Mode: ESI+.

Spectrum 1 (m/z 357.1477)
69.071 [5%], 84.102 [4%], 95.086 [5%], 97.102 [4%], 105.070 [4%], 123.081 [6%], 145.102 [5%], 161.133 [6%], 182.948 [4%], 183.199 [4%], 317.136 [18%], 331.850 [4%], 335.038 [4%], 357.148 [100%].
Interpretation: Low-mass fragments fit 145.102 C11H13+, 123.081 C8H11O+, 105.070 C8H9+, 97.102 C7H13+, 95.086 C7H11+, 69.071 C5H9+. Elutes at 22.1 min.

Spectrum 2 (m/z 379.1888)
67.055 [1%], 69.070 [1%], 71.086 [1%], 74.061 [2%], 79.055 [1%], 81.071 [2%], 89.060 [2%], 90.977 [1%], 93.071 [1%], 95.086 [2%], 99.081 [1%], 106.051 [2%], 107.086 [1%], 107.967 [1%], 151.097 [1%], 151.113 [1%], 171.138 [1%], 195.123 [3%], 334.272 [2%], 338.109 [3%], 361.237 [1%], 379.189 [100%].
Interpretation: Low-mass fragments fit 171.138 C10H19O2+, 151.113 C10H15O+, 151.097 C6H15O4+, 107.086 C8H11+, 106.051 C3H8NO3+, 95.086 C7H11+, 93.071 C7H9+, 89.060 C4H9O2+, 81.071 C6H9+, 79.055 C6H7+, 74.061 C3H8NO+, 69.070 C5H9+, 67.055 C5H7+. Often a marker: 89.060 (polyethylene glycol unit); isomers are possible. Elutes at 22.1 min.

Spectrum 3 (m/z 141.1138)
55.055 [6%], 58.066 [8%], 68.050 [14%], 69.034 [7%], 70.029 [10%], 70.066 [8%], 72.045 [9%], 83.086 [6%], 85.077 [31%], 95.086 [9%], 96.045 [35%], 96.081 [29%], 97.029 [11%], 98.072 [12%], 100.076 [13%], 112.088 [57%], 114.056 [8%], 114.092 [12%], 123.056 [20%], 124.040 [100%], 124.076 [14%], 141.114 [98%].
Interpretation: Ion C6H13N4+, likely [M+H]+ of C6H12N4; structure open. Elutes at 22.1 min.

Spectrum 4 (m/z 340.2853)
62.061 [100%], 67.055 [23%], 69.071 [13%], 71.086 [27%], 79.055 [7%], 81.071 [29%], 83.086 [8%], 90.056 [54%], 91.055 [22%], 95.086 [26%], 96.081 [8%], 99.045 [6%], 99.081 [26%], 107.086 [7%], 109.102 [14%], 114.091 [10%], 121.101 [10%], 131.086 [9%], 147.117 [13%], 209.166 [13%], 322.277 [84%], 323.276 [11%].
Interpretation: Low-mass fragments fit 131.086 C10H11+, 114.091 C6H12NO+, 109.102 C8H13+, 107.086 C8H11+, 99.081 C6H11O+, 96.081 C6H10N+, 95.086 C7H11+, 91.055 C7H7+, 90.056 C3H8NO2+, 83.086 C6H11+, 81.071 C6H9+, 79.055 C6H7+, 71.086 C5H11+, 69.071 C5H9+, 67.055 C5H7+. Often a marker: 91.055 (benzyl or tropylium); isomers are possible. Elutes at 22.1 min.

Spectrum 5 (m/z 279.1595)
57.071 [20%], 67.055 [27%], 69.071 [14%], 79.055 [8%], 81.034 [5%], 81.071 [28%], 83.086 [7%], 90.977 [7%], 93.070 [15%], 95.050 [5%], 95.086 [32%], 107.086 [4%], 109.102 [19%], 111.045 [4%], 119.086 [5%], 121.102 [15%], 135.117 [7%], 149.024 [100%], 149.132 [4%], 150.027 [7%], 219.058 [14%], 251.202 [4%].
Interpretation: Ion C16H23O4+, likely [M+H]+ of C16H22O4; structure open. Class: Benzene and substituted derivatives. Elutes at 22.1 min.
Ranked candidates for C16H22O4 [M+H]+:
- Dibutyl phthalate, CCCCOC(=O)c1ccccc1C(=O)OCCCC (30%)
- Diisobutyl phthalate, CC(C)COC(=O)c1ccccc1C(=O)OCC(C)C (6%)
- none of these (64%)
Peak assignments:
- 149.024: C8H5O3+ loss of C8H18O
- 135.117: C10H15+ loss of C6H8O4
- 121.102: C9H13+ loss of C7H10O4
- 119.086: C9H11+ loss of C7H12O4
- 111.045: C6H7O2+ loss of C10H16O2
- 109.102: C8H13+ loss of C8H10O4
- 107.086: C8H11+ loss of C8H12O4
- 95.086: C7H11+ loss of C9H12O4
- 95.050: C6H7O+ loss of C10H16O3
- 93.070: C7H9+ loss of C9H14O4
- 83.086: C6H11+ loss of C10H12O4
- 81.071: C6H9+ loss of C10H14O4
- 81.034: C5H5O+ loss of C11H18O3
- 79.055: C6H7+
- 69.071: C5H9+
- 67.055: C5H7+
- 57.071: C4H9+

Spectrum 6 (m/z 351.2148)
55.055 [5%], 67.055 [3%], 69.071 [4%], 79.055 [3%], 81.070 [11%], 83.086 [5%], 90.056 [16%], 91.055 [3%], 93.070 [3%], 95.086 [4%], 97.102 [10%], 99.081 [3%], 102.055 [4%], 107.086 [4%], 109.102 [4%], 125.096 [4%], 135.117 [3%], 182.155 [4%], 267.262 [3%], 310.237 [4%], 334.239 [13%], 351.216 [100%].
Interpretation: Low-mass fragments fit 135.117 C10H15+, 125.096 C8H13O+, 109.102 C8H13+, 107.086 C8H11+, 102.055 C4H8NO2+, 99.081 C6H11O+, 97.102 C7H13+, 95.086 C7H11+, 93.070 C7H9+, 91.055 C7H7+, 90.056 C3H8NO2+, 83.086 C6H11+, 81.070 C6H9+, 69.071 C5H9+, 67.055 C5H7+. Often a marker: 91.055 (benzyl or tropylium); isomers are possible. Elutes at 22.1 min.

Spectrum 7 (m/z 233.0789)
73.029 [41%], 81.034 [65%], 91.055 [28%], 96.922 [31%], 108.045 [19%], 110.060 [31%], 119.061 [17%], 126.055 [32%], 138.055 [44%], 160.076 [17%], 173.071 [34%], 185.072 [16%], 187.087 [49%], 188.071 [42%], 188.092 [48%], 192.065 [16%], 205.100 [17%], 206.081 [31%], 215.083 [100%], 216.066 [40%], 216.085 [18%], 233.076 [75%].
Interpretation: Low-mass fragments fit 138.055 C7H8NO2+, 126.055 C6H8NO2+, 110.060 C6H8NO+, 108.045 C6H6NO+, 91.055 C7H7+, 73.029 C3H5O2+. Often a marker: 91.055 (benzyl or tropylium); isomers are possible. Elutes at 22.1 min.

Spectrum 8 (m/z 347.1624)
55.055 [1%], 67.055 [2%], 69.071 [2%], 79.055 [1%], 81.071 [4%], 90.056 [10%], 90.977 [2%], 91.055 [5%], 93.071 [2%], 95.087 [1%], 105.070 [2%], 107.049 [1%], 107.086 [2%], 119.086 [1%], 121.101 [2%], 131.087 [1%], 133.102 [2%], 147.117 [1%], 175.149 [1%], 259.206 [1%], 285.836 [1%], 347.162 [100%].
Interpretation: Low-mass fragments fit 147.117 C11H15+, 133.102 C10H13+, 119.086 C9H11+, 107.086 C8H11+, 105.070 C8H9+, 93.071 C7H9+, 91.055 C7H7+, 90.056 C3H8NO2+, 81.071 C6H9+, 79.055 C6H7+, 69.071 C5H9+, 55.055 C4H7+. Often a marker: 91.055 (benzyl or tropylium); isomers are possible. Elutes at 22.1 min.

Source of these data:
Sample origin: Cyrtopodium glutiniferum
MS platform: Q Exactive Plus
Preparation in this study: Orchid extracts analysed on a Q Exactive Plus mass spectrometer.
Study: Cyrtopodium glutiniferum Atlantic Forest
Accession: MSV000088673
